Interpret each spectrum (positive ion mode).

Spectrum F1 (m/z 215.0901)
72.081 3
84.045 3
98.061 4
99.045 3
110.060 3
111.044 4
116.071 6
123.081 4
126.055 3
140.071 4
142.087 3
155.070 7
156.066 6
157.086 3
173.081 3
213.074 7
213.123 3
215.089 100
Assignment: Ion formula C8H16NaO5+; adduct and structure open. This ion alone may not settle the call. Retention time: 1.9 min.

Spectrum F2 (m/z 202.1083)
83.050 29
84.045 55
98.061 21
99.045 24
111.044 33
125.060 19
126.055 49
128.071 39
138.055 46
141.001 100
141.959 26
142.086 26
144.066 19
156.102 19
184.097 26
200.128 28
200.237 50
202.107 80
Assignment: Ion formula C9H16NO4+; adduct and structure open. Estimated probability 1.00. Retention time: 2.0 min.
Assigned peaks: 83.050 C5H7O+ (C4H9NO3 lost); 84.045 C4H6NO+ (C5H10O3 lost); 98.061 C5H8NO+ (C4H8O3 lost); 99.045 C5H7O2+ (C4H9NO2 lost); 111.044 C6H7O2+ (C3H9NO2 lost); 125.060 C7H9O2+ (C2H7NO2 lost); 126.055 C6H8NO2+ (C3H8O2 lost); 128.071 C6H10NO2+ (C3H6O2 lost); 138.055 C7H8NO2+ (C2H8O2 lost); 142.086 C7H12NO2+ (C2H4O2 lost); 144.066 C6H10NO3+ (C3H6O lost); 156.102 C8H14NO2+ (CH2O2 lost); 184.097 C9H14NO3+ (H2O lost); 202.107 C9H16NO4+ (precursor)

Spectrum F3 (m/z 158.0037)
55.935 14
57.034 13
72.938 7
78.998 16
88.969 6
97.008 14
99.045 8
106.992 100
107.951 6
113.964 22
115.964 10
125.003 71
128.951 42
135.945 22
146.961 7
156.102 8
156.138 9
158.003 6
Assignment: Reads as inorganic or metal-containing ion. A better scan would help confirm this. Estimated probability 0.78. Retention time: 2.0 min.

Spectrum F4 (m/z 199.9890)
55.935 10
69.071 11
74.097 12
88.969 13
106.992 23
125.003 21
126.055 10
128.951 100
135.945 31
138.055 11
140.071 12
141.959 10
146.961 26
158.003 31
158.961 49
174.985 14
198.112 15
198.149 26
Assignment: Probably not a sample metabolite as such: iron adduct ion, FeC5H8N2O3+. A better scan would help confirm this. Estimated probability 0.92. Retention time: 2.0 min.

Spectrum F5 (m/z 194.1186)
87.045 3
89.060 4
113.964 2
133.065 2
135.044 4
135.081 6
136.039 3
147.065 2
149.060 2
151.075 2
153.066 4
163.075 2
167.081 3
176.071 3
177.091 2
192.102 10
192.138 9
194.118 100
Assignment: C11H16NO2+; most likely C11H15NO2 as [M+H]+. No structure assigned. Estimated probability 0.88. Retention time: 2.0 min.
Assigned peaks: 87.045 C4H7O2+ (C7H9N lost); 133.065 C9H9O+ (C2H7NO lost); 135.044 C8H7O2+ (C3H9N lost); 135.081 C9H11O+ (C2H5NO lost); 136.039 C7H6NO2+ (C4H10 lost); 149.060 C9H9O2+ (C2H7N lost); 151.075 C9H11O2+ (C2H5N lost); 163.075 C10H11O2+ (CH5N lost); 177.091 C11H13O2+ (NH3 lost); 194.118 C11H16NO2+ (precursor)

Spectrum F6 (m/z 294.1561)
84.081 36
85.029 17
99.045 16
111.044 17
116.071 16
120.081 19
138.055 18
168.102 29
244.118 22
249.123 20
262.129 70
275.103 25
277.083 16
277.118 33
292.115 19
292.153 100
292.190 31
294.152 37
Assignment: C12H24NO7+; most likely C12H23NO7 as [M+H]+. No structure assigned. Estimated probability 0.83. Retention time: 2.0 min.
Assigned peaks: 84.081 C5H10N+; 85.029 C4H5O2+; 99.045 C5H7O2+ (C7H17NO5 lost); 111.044 C6H7O2+ (C6H17NO5 lost); 116.071 C5H10NO2+ (C7H14O5 lost); 120.081 C8H10N+ (C4H14O7 lost); 138.055 C7H8NO2+ (C5H16O5 lost); 168.102 C9H14NO2+ (C3H10O5 lost); 244.118 C11H18NO5+ (CH6O2 lost); 262.129 C11H20NO6+ (CH4O lost)

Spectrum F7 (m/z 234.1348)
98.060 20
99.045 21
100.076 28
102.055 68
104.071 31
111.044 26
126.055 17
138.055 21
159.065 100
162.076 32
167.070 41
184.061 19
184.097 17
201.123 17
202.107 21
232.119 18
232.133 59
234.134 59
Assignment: Ion formula probably C10H20NO5+. Estimated probability 0.72. Retention time: 2.0 min.
Assigned peaks: 98.060 C5H8NO+ (C5H12O4 lost); 99.045 C5H7O2+ (C5H13NO3 lost); 100.076 C5H10NO+ (C5H10O4 lost); 102.055 C4H8NO2+ (C6H12O3 lost); 104.071 C4H10NO2+ (C6H10O3 lost); 111.044 C6H7O2+ (C4H13NO3 lost); 126.055 C6H8NO2+ (C4H12O3 lost); 138.055 C7H8NO2+ (C3H12O3 lost); 159.065 C7H11O4+ (C3H9NO lost); 162.076 C6H12NO4+ (C4H8O lost); 167.070 C9H11O3+ (CH9NO2 lost); 184.097 C9H14NO3+ (CH6O2 lost); 202.107 C9H16NO4+ (CH4O lost); 234.134 C10H20NO5+ (precursor)

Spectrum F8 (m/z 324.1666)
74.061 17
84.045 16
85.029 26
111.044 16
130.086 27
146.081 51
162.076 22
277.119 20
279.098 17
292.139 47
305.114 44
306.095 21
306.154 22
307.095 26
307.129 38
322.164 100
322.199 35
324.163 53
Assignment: C13H26NO8+; most likely C13H25NO8 as [M+H]+. No structure assigned. Likely class: Organooxygen compounds. Estimated probability 0.96. Retention time: 2.0 min.
Assigned peaks: 74.061 C3H8NO+; 84.045 C4H6NO+; 85.029 C4H5O2+; 111.044 C6H7O2+; 130.086 C6H12NO2+ (C7H14O6 lost); 146.081 C6H12NO3+ (C7H14O5 lost); 162.076 C6H12NO4+ (C7H14O4 lost); 292.139 C12H22NO7+ (CH4O lost); 306.154 C13H24NO7+ (H2O lost); 324.163 C13H26NO8+ (precursor)

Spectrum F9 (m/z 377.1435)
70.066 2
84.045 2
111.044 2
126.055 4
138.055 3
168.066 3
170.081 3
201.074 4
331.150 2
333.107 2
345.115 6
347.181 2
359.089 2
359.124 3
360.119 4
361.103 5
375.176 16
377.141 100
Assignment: By mass alone: 111.044 C6H7O2+, 84.045 C4H6NO+, 70.066 C4H8N+. Often a marker: 84.045 (glutamate or glutamine fragment); isomers are possible. No confident formula. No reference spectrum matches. Retention time: 2.0 min.

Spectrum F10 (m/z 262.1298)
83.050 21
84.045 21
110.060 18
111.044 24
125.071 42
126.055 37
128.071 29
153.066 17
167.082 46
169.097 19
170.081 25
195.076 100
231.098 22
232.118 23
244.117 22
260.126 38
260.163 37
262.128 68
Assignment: Ion formula probably C11H20NO6+. Possibly formed in the source. Retention time: 2.0 min.

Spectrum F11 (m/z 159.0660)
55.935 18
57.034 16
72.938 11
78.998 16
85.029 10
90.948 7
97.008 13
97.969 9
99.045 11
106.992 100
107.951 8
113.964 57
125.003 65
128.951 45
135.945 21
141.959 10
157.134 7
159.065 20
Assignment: Ion formula probably C7H11O4+. Possibly formed in the source. Some main peaks are unassigned, so the spectrum may be mixed. Retention time: 2.0 min.

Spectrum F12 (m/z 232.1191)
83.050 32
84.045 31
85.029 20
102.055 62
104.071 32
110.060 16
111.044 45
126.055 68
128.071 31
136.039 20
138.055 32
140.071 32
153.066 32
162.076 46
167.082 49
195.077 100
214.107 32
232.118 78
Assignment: Ion formula probably C10H18NO5+. Estimated probability 0.84. Retention time: 2.0 min.
Assigned peaks: 83.050 C5H7O+ (C5H11NO4 lost); 84.045 C4H6NO+ (C6H12O4 lost); 85.029 C4H5O2+ (C6H13NO3 lost); 102.055 C4H8NO2+ (C6H10O3 lost); 104.071 C4H10NO2+ (C6H8O3 lost); 110.060 C6H8NO+ (C4H10O4 lost); 111.044 C6H7O2+ (C4H11NO3 lost); 126.055 C6H8NO2+ (C4H10O3 lost); 128.071 C6H10NO2+ (C4H8O3 lost); 136.039 C7H6NO2+ (C3H12O3 lost); 138.055 C7H8NO2+ (C3H10O3 lost); 140.071 C7H10NO2+ (C3H8O3 lost); 162.076 C6H12NO4+ (C4H6O lost); 214.107 C10H16NO4+ (H2O lost); 232.118 C10H18NO5+ (precursor)

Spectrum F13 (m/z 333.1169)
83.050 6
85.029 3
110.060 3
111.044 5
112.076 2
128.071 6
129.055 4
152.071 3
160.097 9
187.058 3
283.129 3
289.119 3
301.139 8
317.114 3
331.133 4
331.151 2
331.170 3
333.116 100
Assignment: Neutral losses: C6H10O4 to 187.058. By mass alone: 112.076 C6H10NO+, 111.044 C6H7O2+, 110.060 C6H8NO+, 85.029 C4H5O2+, 83.050 C5H7O+. No confident formula. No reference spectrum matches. Retention time: 2.0 min.

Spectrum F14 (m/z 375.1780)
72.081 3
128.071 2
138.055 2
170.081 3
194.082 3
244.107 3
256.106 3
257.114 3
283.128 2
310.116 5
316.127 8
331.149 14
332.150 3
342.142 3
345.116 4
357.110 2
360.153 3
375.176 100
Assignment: C16H27N2O8+; most likely C16H26N2O8 as [M+H]+. No structure assigned. Estimated probability 0.83. Retention time: 2.0 min.
Assigned peaks: 72.081 C4H10N+; 128.071 C6H10NO2+; 138.055 C7H8NO2+; 170.081 C8H12NO3+; 194.082 C10H12NO3+ (C6H15NO5 lost); 244.107 C10H16N2O5+•; 256.106 C11H16N2O5+•; 257.114 C11H17N2O5+ (C5H10O3 lost); 283.128 C13H19N2O5+ (C3H8O3 lost); 310.116 C14H18N2O6+•; 316.127 C13H20N2O7+•; 331.149 C14H23N2O7+ (C2H4O lost); 342.142 C15H22N2O7+•; 360.153 C15H24N2O8+•; 375.176 C16H27N2O8+ (precursor)

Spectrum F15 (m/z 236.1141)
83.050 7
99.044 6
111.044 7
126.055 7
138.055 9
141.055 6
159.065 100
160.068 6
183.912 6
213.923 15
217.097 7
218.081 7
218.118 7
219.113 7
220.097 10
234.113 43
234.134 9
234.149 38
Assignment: Ion formula probably C9H18NO6+. Estimated probability 0.66. Retention time: 2.0 min.
Assigned peaks: 83.050 C5H7O+ (C4H11NO5 lost); 99.044 C5H7O2+ (C4H11NO4 lost); 111.044 C6H7O2+ (C3H11NO4 lost); 126.055 C6H8NO2+ (C3H10O4 lost); 138.055 C7H8NO2+ (C2H10O4 lost); 141.055 C7H9O3+ (C2H9NO3 lost); 159.065 C7H11O4+ (C2H7NO2 lost)
Chance of each structure for C9H14O6 [M+NH4]+: triacetin, CC(=O)OCC(COC(C)=O)OC(C)=O, p=30%; other, p=70%

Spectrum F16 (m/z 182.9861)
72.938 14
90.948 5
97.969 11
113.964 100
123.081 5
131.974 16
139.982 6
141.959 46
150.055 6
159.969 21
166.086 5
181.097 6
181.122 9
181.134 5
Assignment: Reads as inorganic or metal-containing ion. Estimated probability 0.80. Retention time: 2.0 min.

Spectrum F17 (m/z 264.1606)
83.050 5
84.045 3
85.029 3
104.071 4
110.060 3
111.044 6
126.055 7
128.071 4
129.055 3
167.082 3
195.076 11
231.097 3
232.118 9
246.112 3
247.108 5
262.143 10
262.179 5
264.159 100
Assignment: Ion formula probably C15H22NO3+. Retention time: 2.0 min.

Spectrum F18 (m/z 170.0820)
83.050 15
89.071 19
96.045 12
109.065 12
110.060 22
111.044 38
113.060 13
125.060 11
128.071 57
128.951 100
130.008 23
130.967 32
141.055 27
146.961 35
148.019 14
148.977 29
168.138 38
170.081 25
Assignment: Ion formula C8H12NO3+; adduct and structure open. Retention time: 2.0 min.

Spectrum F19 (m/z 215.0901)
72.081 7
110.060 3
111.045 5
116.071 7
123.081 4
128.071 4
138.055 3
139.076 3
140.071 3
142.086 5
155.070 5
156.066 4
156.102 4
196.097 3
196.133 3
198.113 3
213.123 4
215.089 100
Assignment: By mass alone: 111.045 C6H7O2+, 110.060 C6H8NO+, 72.081 C4H10N+. No confident formula. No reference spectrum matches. Retention time: 2.0 min.

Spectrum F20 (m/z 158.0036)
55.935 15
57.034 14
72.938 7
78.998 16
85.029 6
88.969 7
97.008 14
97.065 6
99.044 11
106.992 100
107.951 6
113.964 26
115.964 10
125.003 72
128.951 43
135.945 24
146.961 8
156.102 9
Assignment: Reads as inorganic or metal-containing ion. A better scan would help confirm this. Estimated probability 0.78. Retention time: 2.1 min.

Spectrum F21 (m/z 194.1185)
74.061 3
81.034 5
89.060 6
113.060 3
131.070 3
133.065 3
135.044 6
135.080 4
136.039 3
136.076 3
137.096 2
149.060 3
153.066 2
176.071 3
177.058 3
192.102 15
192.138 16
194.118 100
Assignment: C11H16NO2+; most likely C11H15NO2 as [M+H]+. No structure assigned. Estimated probability 0.88. Retention time: 2.1 min.
Assigned peaks: 74.061 C3H8NO+ (C8H8O lost); 81.034 C5H5O+ (C6H11NO lost); 113.060 C6H9O2+ (C5H7N lost); 133.065 C9H9O+ (C2H7NO lost); 135.044 C8H7O2+ (C3H9N lost); 135.080 C9H11O+ (C2H5NO lost); 136.039 C7H6NO2+ (C4H10 lost); 136.076 C8H10NO+ (C3H6O lost); 137.096 C9H13O+ (C2H3NO lost); 149.060 C9H9O2+ (C2H7N lost); 194.118 C11H16NO2+ (precursor)

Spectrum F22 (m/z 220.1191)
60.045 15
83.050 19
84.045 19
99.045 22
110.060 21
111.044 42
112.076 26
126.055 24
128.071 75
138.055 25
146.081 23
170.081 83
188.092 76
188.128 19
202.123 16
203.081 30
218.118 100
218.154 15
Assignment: C9H18NO5+; most likely C9H17NO5 as [M+H]+. No structure assigned. Likely class: Organooxygen compounds. Estimated probability 0.97. Retention time: 2.1 min.
Assigned peaks: 60.045 C2H6NO+ (C7H12O4 lost); 83.050 C5H7O+ (C4H11NO4 lost); 84.045 C4H6NO+ (C5H12O4 lost); 99.045 C5H7O2+ (C4H11NO3 lost); 110.060 C6H8NO+ (C3H10O4 lost); 111.044 C6H7O2+ (C3H11NO3 lost); 112.076 C6H10NO+ (C3H8O4 lost); 126.055 C6H8NO2+ (C3H10O3 lost); 128.071 C6H10NO2+ (C3H8O3 lost); 138.055 C7H8NO2+ (C2H10O3 lost); 146.081 C6H12NO3+ (C3H6O2 lost); 170.081 C8H12NO3+ (CH6O2 lost); 188.092 C8H14NO4+ (CH4O lost)

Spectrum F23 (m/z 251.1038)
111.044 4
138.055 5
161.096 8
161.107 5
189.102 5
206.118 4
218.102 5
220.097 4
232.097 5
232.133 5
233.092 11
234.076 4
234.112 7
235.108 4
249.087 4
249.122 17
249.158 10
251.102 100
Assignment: Ion formula probably C12H15N2O4+. The call may need more than this one scan. Retention time: 2.1 min.

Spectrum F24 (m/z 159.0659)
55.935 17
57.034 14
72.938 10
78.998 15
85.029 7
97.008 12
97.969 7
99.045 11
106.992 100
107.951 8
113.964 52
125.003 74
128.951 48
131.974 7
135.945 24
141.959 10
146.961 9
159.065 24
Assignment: Ion formula probably C7H11O4+. Possibly formed in the source. Some main peaks are unassigned, so the spectrum may be mixed. Retention time: 2.1 min.

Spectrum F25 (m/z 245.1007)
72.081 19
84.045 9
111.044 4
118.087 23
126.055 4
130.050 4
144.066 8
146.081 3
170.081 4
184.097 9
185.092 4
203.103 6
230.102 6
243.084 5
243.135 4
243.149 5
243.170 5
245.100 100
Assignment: By mass alone: 111.044 C6H7O2+, 84.045 C4H6NO+, 72.081 C4H10N+. Often a marker: 84.045 (glutamate or glutamine fragment); isomers are possible. No confident formula. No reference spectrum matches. Retention time: 2.1 min.

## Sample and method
Listed for the study as a whole: Synechococcus, environmental samples
Acquired on: Q Exactive HF-X
Preparation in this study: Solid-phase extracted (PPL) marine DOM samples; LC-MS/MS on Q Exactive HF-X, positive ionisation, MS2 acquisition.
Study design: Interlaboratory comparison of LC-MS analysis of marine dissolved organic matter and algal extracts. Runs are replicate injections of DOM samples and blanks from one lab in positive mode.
Method: positive mode, MS2, Q Exactive HF-X
Project: DOM Interlab-LCMS 2021 - lab 18
Keywords: DOM, Interlab LCMS
